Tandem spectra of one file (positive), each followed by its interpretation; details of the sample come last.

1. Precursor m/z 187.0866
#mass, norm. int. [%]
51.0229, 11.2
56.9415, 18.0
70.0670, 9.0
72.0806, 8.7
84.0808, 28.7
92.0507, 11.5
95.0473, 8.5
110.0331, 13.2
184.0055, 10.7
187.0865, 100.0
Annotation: Likely formula C11H10N2O ([M+H]+, ion C11H11N2O+). RT 264 s.

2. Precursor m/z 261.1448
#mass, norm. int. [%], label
56.0491, 14.6, C3H6N+
69.0689, 6.6, 
84.0437, 93.6, C4H6NO+
84.0804, 12.6, C5H10N+
86.0957, 100.0, C5H12N+
102.0549, 13.3, C4H8NO2+
129.0663, 17.6, C5H9N2O2+
132.1019, 41.3, C6H14NO2+
158.0266, 7.3, 
197.1285, 39.2, C10H17N2O2+
Annotation: Tentatively Glu-Leu, CC(C)CC(NC(=O)C(N)CCC(=O)O)C(=O)O or a related isomer (C11H20N2O5, [M+H]+). Confidence 0.52. RT 264 s.
Candidates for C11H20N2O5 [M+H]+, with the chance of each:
- 0.30 Glu-Leu, CC(C)CC(NC(=O)C(N)CCC(=O)O)C(=O)O
- 0.04 glutamylisoleucine, CCC(C)C(NC(=O)C(N)CCC(=O)O)C(=O)O
- 0.66 something else

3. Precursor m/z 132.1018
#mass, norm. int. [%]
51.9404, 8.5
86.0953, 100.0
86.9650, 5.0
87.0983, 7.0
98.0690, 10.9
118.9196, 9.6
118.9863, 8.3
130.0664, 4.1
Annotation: Ion formula C6H14NO2+; adduct and structure open. RT 264 s.

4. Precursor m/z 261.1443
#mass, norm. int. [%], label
56.0487, 14.6, C3H6N+
60.0550, 12.4, 
84.0442, 100.0, C4H6NO+
86.0959, 43.7, C5H12N+
102.0556, 27.6, C4H8NO2+
129.0658, 18.6, C5H9N2O2+
132.1009, 31.9, 
169.1363, 12.5, 
197.1283, 54.6, C10H17N2O2+
243.1373, 15.6, 
Annotation: Likely formula C11H20N2O5 ([M+H]+, ion C11H21N2O5+). Class: Carboxylic acids and derivatives. A better scan would help confirm this. Confidence 0.84. RT 264 s.
Candidates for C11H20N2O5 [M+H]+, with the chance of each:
- 0.09 gamma-Glu-Ile, CCC(C)C(NC(=O)CCC(N)C(=O)O)C(=O)O
- 0.08 Glu-Leu, CC(C)CC(NC(=O)C(N)CCC(=O)O)C(=O)O
- 0.06 gamma-Glutamylleucine, CC(C)CC(NC(=O)CCC(N)C(=O)O)C(=O)O
- 0.04 2-[[(4S)-4-amino-4-carboxybutanoyl]amino]hexanoic acid, CCCCC(NC(=O)CCC(N)C(=O)O)C(=O)O
- 0.73 something else

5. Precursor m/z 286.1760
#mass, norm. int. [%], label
70.0655, 100.0, C4H8N+
84.0805, 23.5, C5H10N+
86.0964, 26.5, C5H12N+
110.0719, 19.0, C5H8N3+
112.1121, 34.2, C7H14N+
136.0620, 17.9, 
139.0879, 14.2, 
153.0432, 16.3, C7H7NO3+•
183.1501, 38.2, C10H19N2O+
189.1238, 37.2, C8H17N2O3+
Annotation: Tentative composition C13H24N3O4+. Confidence 0.84. RT 267 s.
Candidates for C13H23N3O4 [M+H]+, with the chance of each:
- 0.14 Pro-Ile-Gly, CCC(C)C(NC(=O)C1CCCN1)C(=O)NCC(=O)O
- 0.09 Pro-Gly-Ile, CCC(C)C(NC(=O)CNC(=O)C1CCCN1)C(=O)O
- 0.77 something else

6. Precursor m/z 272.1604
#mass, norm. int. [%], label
70.0644, 82.2, C4H8N+
127.0867, 100.0, C6H11N2O+
128.0899, 5.3, 
155.0815, 36.5, C7H11N2O2+
215.1389, 33.1, C10H19N2O3+
Annotation: Tentatively Gly-Pro-Val, CC(C)C(NC(=O)C1CCCN1C(=O)CN)C(=O)O or a related isomer (C12H21N3O4, [M+H]+). Class: Polypeptides. Confidence 0.68. RT 267 s.
Candidates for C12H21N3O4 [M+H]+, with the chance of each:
- 0.68 Gly-Pro-Val, CC(C)C(NC(=O)C1CCCN1C(=O)CN)C(=O)O
- 0.32 something else

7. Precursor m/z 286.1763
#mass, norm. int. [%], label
69.0687, 9.1, 
70.0646, 100.0, C4H8N+
72.0811, 13.5, C4H10N+
86.0959, 14.4, C5H12N+
112.0514, 14.1, C4H6N3O+
112.1114, 8.8, C7H14N+
136.0610, 24.2, C4H10NO4+
156.0651, 10.9, C7H10NO3+
204.1015, 7.5, C12H14NO2+
244.0945, 8.2, 
Annotation: Likely formula C13H23N3O4 ([M+H]+, ion C13H24N3O4+). Class: Carboxylic acids and derivatives. Confidence 0.77. RT 268 s.
Candidates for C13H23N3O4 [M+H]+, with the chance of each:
- 0.14 Pro-Gly-Ile, CCC(C)C(NC(=O)CNC(=O)C1CCCN1)C(=O)O
- 0.08 Pro-Ile-Gly, CCC(C)C(NC(=O)C1CCCN1)C(=O)NCC(=O)O
- 0.08 Leu-Pro-Gly, CC(C)CC(N)C(=O)N1CCCC1C(=O)NCC(=O)O
- 0.70 something else

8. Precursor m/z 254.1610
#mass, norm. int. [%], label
70.0645, 12.3, C4H8N+
98.0602, 4.5, C5H8NO+
125.0710, 4.9, C6H9N2O+
167.1181, 4.8, C9H15N2O+
194.1289, 8.3, C10H16N3O+
195.1129, 100.0, C10H15N2O2+
196.1161, 9.0, 
254.1613, 41.2, C11H20N5O2+ precursor
Annotation: Tentatively Verpacamide A, NC(N)=NCCCC1NC(=O)C2CCCN2C1=O or a related isomer (C11H19N5O2, [M+H]+). Class: Carboxylic acids and derivatives. Confidence 0.60. RT 268 s.
Candidates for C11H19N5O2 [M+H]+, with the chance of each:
- 0.60 Verpacamide A, NC(N)=NCCCC1NC(=O)C2CCCN2C1=O
- 0.40 something else

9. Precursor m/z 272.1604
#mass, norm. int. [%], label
70.0646, 100.0, C4H8N+
127.0871, 60.2, C6H11N2O+
155.0817, 17.5, C7H11N2O2+
215.1395, 23.7, C10H19N2O3+
Annotation: Tentatively Gly-Pro-Val, CC(C)C(NC(=O)C1CCCN1C(=O)CN)C(=O)O or a related isomer (C12H21N3O4, [M+H]+). Confidence 0.67. RT 269 s.
Candidates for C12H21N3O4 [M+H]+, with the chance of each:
- 0.67 Gly-Pro-Val, CC(C)C(NC(=O)C1CCCN1C(=O)CN)C(=O)O
- 0.33 something else

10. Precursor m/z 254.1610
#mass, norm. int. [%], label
70.0644, 12.9, C4H8N+
98.0602, 5.4, C5H8NO+
125.0713, 4.7, C6H9N2O+
167.1184, 5.1, C9H15N2O+
194.1287, 7.8, C10H16N3O+
195.1129, 100.0, C10H15N2O2+
196.1165, 8.2, 
254.1612, 41.9, C11H20N5O2+ precursor
Annotation: Tentatively Verpacamide A, NC(N)=NCCCC1NC(=O)C2CCCN2C1=O or a related isomer (C11H19N5O2, [M+H]+). Class: Carboxylic acids and derivatives. Confidence 0.60. RT 269 s.
Candidates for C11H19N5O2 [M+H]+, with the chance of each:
- 0.60 Verpacamide A, NC(N)=NCCCC1NC(=O)C2CCCN2C1=O
- 0.40 something else

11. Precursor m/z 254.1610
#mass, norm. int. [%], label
70.0648, 13.2, C4H8N+
98.0604, 4.6, C5H8NO+
125.0712, 4.4, C6H9N2O+
167.1183, 4.3, C9H15N2O+
194.1292, 8.3, C10H16N3O+
195.1131, 100.0, C10H15N2O2+
196.1169, 7.6, 
254.1617, 32.2, C11H20N5O2+ precursor
Annotation: Tentatively Verpacamide A, NC(N)=NCCCC1NC(=O)C2CCCN2C1=O or a related isomer (C11H19N5O2, [M+H]+). Class: Carboxylic acids and derivatives. Confidence 0.60. RT 270 s.
Candidates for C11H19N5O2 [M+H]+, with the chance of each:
- 0.60 Verpacamide A, NC(N)=NCCCC1NC(=O)C2CCCN2C1=O
- 0.40 something else

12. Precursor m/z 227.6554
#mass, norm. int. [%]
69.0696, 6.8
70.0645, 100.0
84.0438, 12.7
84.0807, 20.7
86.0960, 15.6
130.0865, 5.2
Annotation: Formula: undetermined. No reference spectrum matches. RT 271 s.

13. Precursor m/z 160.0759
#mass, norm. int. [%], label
103.0543, 2.4, C8H7+
115.0542, 8.5, C9H7+
117.0578, 2.9, C8H7N+•
130.0658, 25.7, C9H8N+
131.0683, 3.3, 
132.0818, 18.1, C9H10N+
133.0848, 1.8, 
142.0646, 4.8, C10H8N+
143.0735, 4.6, C10H9N+•
160.0761, 100.0, C10H10NO+ precursor
Annotation: [M+H]+ of C10H9NO; best candidate, uncertain: quinolin-4-ylmethanol, OCc1ccnc2ccccc12. Confidence 0.60. RT 271 s.
Candidates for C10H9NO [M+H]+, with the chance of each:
- 0.60 quinolin-4-ylmethanol, OCc1ccnc2ccccc12
- 0.40 something else

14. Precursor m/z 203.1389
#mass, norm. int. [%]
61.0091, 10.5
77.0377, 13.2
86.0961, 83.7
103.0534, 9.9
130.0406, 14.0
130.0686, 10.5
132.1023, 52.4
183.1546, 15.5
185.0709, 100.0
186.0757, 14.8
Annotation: Likely formula C9H18N2O3 ([M+H]+, ion C9H19N2O3+). RT 272 s.

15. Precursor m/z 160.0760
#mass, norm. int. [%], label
77.0378, 2.7, C6H5+
103.0553, 2.2, C8H7+
115.0546, 9.4, C9H7+
117.0577, 6.1, C8H7N+•
130.0654, 26.7, C9H8N+
131.0724, 2.4, 
132.0809, 18.3, C9H10N+
142.0654, 3.2, C10H8N+
143.0740, 3.5, C10H9N+•
160.0758, 100.0, C10H10NO+ precursor
Annotation: [M+H]+ of C10H9NO; best candidate, uncertain: quinolin-4-ylmethanol, OCc1ccnc2ccccc12. Class: Quinolines and derivatives. Confidence 0.60. RT 272 s.
Candidates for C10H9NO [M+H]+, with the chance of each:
- 0.60 quinolin-4-ylmethanol, OCc1ccnc2ccccc12
- 0.40 something else

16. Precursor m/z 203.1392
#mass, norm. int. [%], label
83.0184, 8.1, 
84.0806, 18.7, C5H10N+
86.0961, 74.6, C5H12N+
105.0340, 8.1, C7H5O+
111.0923, 8.6, C6H11N2+
120.0815, 12.7, C8H10N+
130.0641, 10.5, 
132.1018, 50.5, C6H14NO2+
185.0719, 100.0, 
186.0735, 21.9, 
Annotation: Likely formula C9H18N2O3 ([M+H]+, ion C9H19N2O3+). Class: Carboxylic acids and derivatives. Confidence 0.95. RT 273 s.

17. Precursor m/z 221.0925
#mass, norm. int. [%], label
70.0652, 25.1, C4H8N+
103.0551, 34.1, C8H7+
104.0499, 32.1, C7H6N+
107.0505, 31.8, 
113.0303, 18.4, 
130.0658, 68.2, C9H8N+
132.0461, 39.9, 
157.0756, 53.6, C10H9N2+
158.0618, 100.0, 
175.0859, 69.0, C10H11N2O+
Annotation: Likely formula C11H12N2O3 ([M+H]+, ion C11H13N2O3+). Class: Indoles and derivatives. Confidence 0.94. RT 273 s.
Candidates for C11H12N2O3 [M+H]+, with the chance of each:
- 0.21 Oxindolylalanine, NC(CC1C(=O)Nc2ccccc21)C(=O)O
- 0.05 2-amino-3-(3-hydroxyindol-3-yl)propanoic acid, NC(CC1(O)C=Nc2ccccc21)C(=O)O
- 0.04 2-(3-amino-2-oxo-3,4-dihydro-1H-quinolin-4-yl)acetic acid, NC1C(=O)Nc2ccccc2C1CC(=O)O
- 0.03 NC1CC2(O)C(O)c3ccccc3N2C1=O (in silico)
- 0.67 something else

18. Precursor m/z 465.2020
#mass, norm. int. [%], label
56.0493, 100.0, C3H6N+
70.0646, 22.2, C4H8N+
74.0595, 43.8, C3H8NO+
84.0810, 25.5, C5H10N+
120.0485, 21.6, C4H10NOS+
130.0853, 20.5, 
199.1070, 21.4, C9H15N2O3+
245.0975, 22.0, 
263.1054, 29.1, C10H19N2O4S+
401.2018, 25.9, C17H29N4O7+
Annotation: Likely formula C18H32N4O8S ([M+H]+, ion C18H33N4O8S+). Class: Polypeptides. A better scan would help confirm this. Confidence 0.87. RT 274 s.
Candidates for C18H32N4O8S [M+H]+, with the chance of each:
- 0.11 CC(O)C(N)C(=O)NC(C(=O)NC(CCS(C)=O)C(=O)N1CCCC1C(=O)O)C(C)O (in silico)
- 0.89 something else

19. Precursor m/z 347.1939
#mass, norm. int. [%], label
69.0696, 8.8, C5H9+
84.0441, 31.6, C4H6NO+
86.0957, 100.0, C5H12N+
87.0554, 10.6, C3H7N2O+
87.0998, 11.0, 
120.0665, 9.1, C4H10NO3+
183.1138, 12.7, C9H15N2O2+
203.1031, 24.9, C8H15N2O4+
217.0822, 39.3, C8H13N2O5+
234.1096, 10.3, C8H16N3O5+
Annotation: Tentatively Ile-Asn-Thr, CCC(C)C(N)C(=O)NC(CC(N)=O)C(=O)NC(C(=O)O)C(C)O or a related isomer (C14H26N4O6, [M+H]+). Class: Polypeptides. Confidence 0.52. RT 275 s.
Candidates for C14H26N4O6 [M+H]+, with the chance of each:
- 0.38 Ile-Asn-Thr, CCC(C)C(N)C(=O)NC(CC(N)=O)C(=O)NC(C(=O)O)C(C)O
- 0.62 something else

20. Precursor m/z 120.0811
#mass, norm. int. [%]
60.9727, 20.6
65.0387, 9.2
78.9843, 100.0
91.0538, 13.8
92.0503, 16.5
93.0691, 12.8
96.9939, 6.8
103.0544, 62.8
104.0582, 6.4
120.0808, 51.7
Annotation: Ion formula C8H10N+; adduct and structure open. A better scan would help confirm this. RT 275 s.

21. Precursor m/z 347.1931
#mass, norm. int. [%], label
56.0481, 13.3, 
69.0696, 17.2, C5H9+
74.0592, 20.1, 
84.0446, 24.0, C4H6NO+
86.0961, 100.0, C5H12N+
87.0549, 14.1, C3H7N2O+
203.1036, 30.7, C8H15N2O4+
216.0977, 14.7, C8H14N3O4+
217.0819, 38.2, C8H13N2O5+
234.1082, 12.9, C8H16N3O5+
Annotation: Tentatively Ile-Asn-Thr, CCC(C)C(N)C(=O)NC(CC(N)=O)C(=O)NC(C(=O)O)C(C)O or a related isomer (C14H26N4O6, [M+H]+). Confidence 0.52. RT 275 s.
Candidates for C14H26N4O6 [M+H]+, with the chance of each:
- 0.42 Ile-Asn-Thr, CCC(C)C(N)C(=O)NC(CC(N)=O)C(=O)NC(C(=O)O)C(C)O
- 0.07 Leu-Asn-Thr, CC(C)CC(N)C(=O)NC(CC(N)=O)C(=O)NC(C(=O)O)C(C)O
- 0.51 something else

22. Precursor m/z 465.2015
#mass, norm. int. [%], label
56.0488, 100.0, C3H6N+
70.0655, 40.3, C4H8N+
74.0607, 41.5, C3H8NO+
112.0763, 26.6, C6H10NO+
120.0514, 32.3, 
130.0873, 39.7, C6H12NO2+
175.1064, 23.9, 
199.1098, 35.5, C12H13N3+•
245.0988, 26.6, 
263.1069, 60.3, C10H19N2O4S+
Annotation: Likely formula C18H32N4O8S ([M+H]+, ion C18H33N4O8S+). Class: Polypeptides. A better scan would help confirm this. Confidence 0.92. RT 275 s.
Candidates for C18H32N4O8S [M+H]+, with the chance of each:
- 0.12 CC(O)C(N)C(=O)NC(C(=O)NC(CCS(C)=O)C(=O)N1CCCC1C(=O)O)C(C)O (in silico)
- 0.88 something else

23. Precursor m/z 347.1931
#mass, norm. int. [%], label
69.0691, 17.9, C5H9+
72.0801, 18.7, C4H10N+
74.0604, 17.5, C3H8NO+
84.0441, 39.3, C4H6NO+
86.0964, 100.0, C5H12N+
183.1108, 16.1, 
203.1038, 27.4, C8H15N2O4+
216.0983, 28.0, C8H14N3O4+
217.0823, 40.9, C8H13N2O5+
234.1098, 23.6, 
Annotation: Tentatively Ile-Asn-Thr, CCC(C)C(N)C(=O)NC(CC(N)=O)C(=O)NC(C(=O)O)C(C)O or a related isomer (C14H26N4O6, [M+H]+). Class: Polypeptides. Confidence 0.52. RT 276 s.
Candidates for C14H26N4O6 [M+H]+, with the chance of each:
- 0.38 Ile-Asn-Thr, CCC(C)C(N)C(=O)NC(CC(N)=O)C(=O)NC(C(=O)O)C(C)O
- 0.62 something else

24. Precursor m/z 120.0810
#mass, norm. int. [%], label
65.0379, 17.0, C5H5+
77.0377, 39.3, C6H5+
78.9841, 100.0, 
79.9835, 18.1, 
84.9579, 14.9, 
91.0540, 23.7, C7H7+
93.0706, 26.0, C7H9+
96.9944, 17.6, 
103.0542, 95.0, C8H7+
120.0811, 72.9, C8H10N+ precursor
Annotation: Ion formula C8H10N+; adduct and structure open. May be an in-source fragment. Confidence 0.98. RT 276 s.

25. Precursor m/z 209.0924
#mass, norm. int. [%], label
57.0584, 17.6, 
68.0489, 11.9, C4H6N+
70.0648, 100.0, C4H8N+
71.0137, 11.3, C3H3O2+
79.0222, 12.5, 
84.0442, 33.9, C4H6NO+
86.0957, 31.0, 
98.0660, 11.9, 
112.0873, 36.4, 
140.0838, 13.5, 
Annotation: Likely formula C10H12N2O3 ([M+H]+, ion C10H13N2O3+). Confidence 0.72. RT 277 s.

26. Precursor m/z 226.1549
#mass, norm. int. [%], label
55.0539, 8.2, C4H7+
69.0683, 11.7, 
70.0646, 100.0, C4H8N+
84.0450, 12.1, C4H6NO+
84.0800, 20.4, C5H10N+
86.0969, 34.3, C5H12N+
130.0858, 10.5, C6H12NO2+
181.0976, 12.3, C9H13N2O2+
209.0934, 22.3, 
226.1513, 8.2, 
Annotation: Tentative composition C11H20N3O2+. Another ion of the same compound would help confirm this. Confidence 0.88. RT 277 s.

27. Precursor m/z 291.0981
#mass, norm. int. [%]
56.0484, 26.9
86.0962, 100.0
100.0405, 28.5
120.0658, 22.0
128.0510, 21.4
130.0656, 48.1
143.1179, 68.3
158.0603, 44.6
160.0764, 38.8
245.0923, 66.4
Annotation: Tentative composition C14H15N2O5+. A better scan would help confirm this. RT 278 s.

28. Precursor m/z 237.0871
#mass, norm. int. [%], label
70.0656, 47.8, C4H8N+
72.0803, 23.5, 
77.0385, 35.0, C6H5+
91.0535, 45.8, C7H7+
118.0657, 52.0, C8H8N+
120.0452, 24.2, C7H6NO+
136.0764, 100.0, C8H10NO+
146.0595, 78.7, C9H8NO+
174.0567, 52.0, 
228.1835, 26.5, 
Annotation: [M+H]+ of C11H12N2O4; best candidate, uncertain: Formylkynurenine, NC(CC(=O)c1ccccc1NC=O)C(=O)O. Confidence 0.59. RT 278 s.
Candidates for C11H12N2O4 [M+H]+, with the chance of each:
- 0.59 Formylkynurenine, NC(CC(=O)c1ccccc1NC=O)C(=O)O
- 0.10 4-(2-aminophenyl)-2-formamido-4-oxobutanoic acid, Nc1ccccc1C(=O)CC(NC=O)C(=O)O
- 0.31 something else

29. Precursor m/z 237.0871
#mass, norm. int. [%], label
70.0642, 92.4, 
74.0225, 47.9, 
77.0383, 53.5, C6H5+
91.0534, 51.2, C7H7+
94.0649, 40.7, C6H8N+
104.0497, 30.3, C7H6N+
118.0648, 31.7, C8H8N+
136.0751, 100.0, C8H10NO+
146.0610, 86.1, C9H8NO+
174.0563, 72.7, 
Annotation: [M+H]+ of C11H12N2O4; best candidate, uncertain: Formylkynurenine, NC(CC(=O)c1ccccc1NC=O)C(=O)O. Confidence 0.59. RT 278 s.
Candidates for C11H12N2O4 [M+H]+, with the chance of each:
- 0.59 Formylkynurenine, NC(CC(=O)c1ccccc1NC=O)C(=O)O
- 0.10 4-(2-aminophenyl)-2-formamido-4-oxobutanoic acid, Nc1ccccc1C(=O)CC(NC=O)C(=O)O
- 0.31 something else

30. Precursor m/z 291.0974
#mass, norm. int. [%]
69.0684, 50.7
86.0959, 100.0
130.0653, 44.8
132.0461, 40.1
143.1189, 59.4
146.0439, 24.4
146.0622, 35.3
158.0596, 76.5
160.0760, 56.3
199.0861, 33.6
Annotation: Tentative composition C14H15N2O5+. RT 278 s.

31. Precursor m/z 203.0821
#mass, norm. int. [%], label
75.0240, 12.0, 
77.0383, 29.8, C6H5+
82.0288, 13.7, C4H4NO+
86.0980, 10.2, 
115.0539, 10.5, C9H7+
130.0647, 16.3, C9H8N+
156.0687, 13.4, C10H8N2+•
185.0714, 100.0, C11H9N2O+
186.0737, 11.2, 
203.0827, 43.4, C11H11N2O2+ precursor
Annotation: [M+H]+ of C11H10N2O2; best candidate, uncertain: Vasicinone, O=c1c2ccccc2nc2n1CCC2O. Confidence 0.61. RT 279 s.
Candidates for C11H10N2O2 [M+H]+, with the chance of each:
- 0.61 Vasicinone, O=c1c2ccccc2nc2n1CCC2O
- 0.39 something else

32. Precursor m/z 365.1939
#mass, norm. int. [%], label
70.0649, 14.2, C4H8N+
72.0808, 16.3, C4H10N+
84.0429, 14.0, 
86.0964, 20.1, C5H12N+
110.0719, 100.0, C5H8N3+
165.1372, 14.2, 
195.0597, 14.2, 
221.1040, 33.1, C10H13N4O2+
249.0978, 54.0, C11H13N4O3+
250.0992, 23.7, 
Annotation: Tentative composition C16H25N6O4+. Confidence 0.58. RT 280 s.
Candidates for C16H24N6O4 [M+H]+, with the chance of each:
- 0.18 CC(C)C(NC(=O)C(Cc1cnc[nH]1)NC(=O)C1CCC(=O)N1)C(N)=O
- 0.82 something else

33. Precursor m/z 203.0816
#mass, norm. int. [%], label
65.0384, 14.2, C5H5+
86.0993, 15.3, 
87.0998, 11.7, 
100.0736, 11.1, 
105.0448, 22.0, C6H5N2+
116.0682, 12.0, 
120.9539, 13.9, 
185.0705, 100.0, C11H9N2O+
186.0739, 24.5, 
203.0810, 26.7, C11H11N2O2+ precursor
Annotation: [M+H]+ of C11H10N2O2; best candidate, uncertain: Vasicinone, O=c1c2ccccc2nc2n1CCC2O. Confidence 0.61. RT 280 s.
Candidates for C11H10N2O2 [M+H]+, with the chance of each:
- 0.61 Vasicinone, O=c1c2ccccc2nc2n1CCC2O
- 0.39 something else

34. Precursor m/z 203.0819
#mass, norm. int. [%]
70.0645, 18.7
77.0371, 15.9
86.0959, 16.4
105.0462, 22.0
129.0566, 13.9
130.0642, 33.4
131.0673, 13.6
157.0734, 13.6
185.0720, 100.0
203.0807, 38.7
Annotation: Likely formula C11H10N2O2 ([M+H]+, ion C11H11N2O2+). RT 281 s.

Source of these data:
Organism or sample type: Pseudomonas aeruginosa
Acquired on: timsTOF Pro
Method: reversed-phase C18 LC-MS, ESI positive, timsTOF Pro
Time: grown to OD600 about 2
Extract: methanol
Medium: LB medium
Strain: isolate ESP058
Material: bacterial cell pellet
Data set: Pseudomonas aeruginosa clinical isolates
Tags: Pseudomonas aeruginosa
